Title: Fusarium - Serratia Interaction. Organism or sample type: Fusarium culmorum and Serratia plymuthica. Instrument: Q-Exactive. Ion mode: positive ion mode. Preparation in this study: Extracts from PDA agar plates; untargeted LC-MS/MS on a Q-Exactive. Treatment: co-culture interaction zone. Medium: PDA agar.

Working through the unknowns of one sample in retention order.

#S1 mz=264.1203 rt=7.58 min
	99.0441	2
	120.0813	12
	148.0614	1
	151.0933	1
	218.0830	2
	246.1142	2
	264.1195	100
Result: Tentative composition C12H19NNaO4+.
Peak assignments: 264.1195: precursor; 148.0614: C5H10NO4+; 120.0813: C8H10N+; 99.0441: C5H7O2+

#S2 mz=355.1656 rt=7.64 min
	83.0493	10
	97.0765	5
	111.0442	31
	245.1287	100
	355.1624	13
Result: Likely formula C20H22N2O4 ([M+H]+, ion C20H23N2O4+).
Peak assignments: 355.1624: precursor; 245.1287: C14H17N2O2+; 111.0442: C6H7O2+; 97.0765: C5H9N2+; 83.0493: C5H7O+
Possible structures for C20H22N2O4 [M+H]+ (probability): N#Cc1ccc(OCC2COC3CN(C(=O)C4C5COCC54)CC23)cc1: 28%; O=C1C2CCCN(C(=O)C3=CCCCO3)C2C(=O)N1Cc1ccccc1: 10%; not listed: 62%

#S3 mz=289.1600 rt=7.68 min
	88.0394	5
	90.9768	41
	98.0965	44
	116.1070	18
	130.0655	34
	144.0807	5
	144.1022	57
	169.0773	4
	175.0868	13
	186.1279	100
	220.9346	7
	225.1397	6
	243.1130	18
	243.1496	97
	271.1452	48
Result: Low-mass fragments fit 144.1022 C7H14NO2+, 98.0965 C6H12N+.
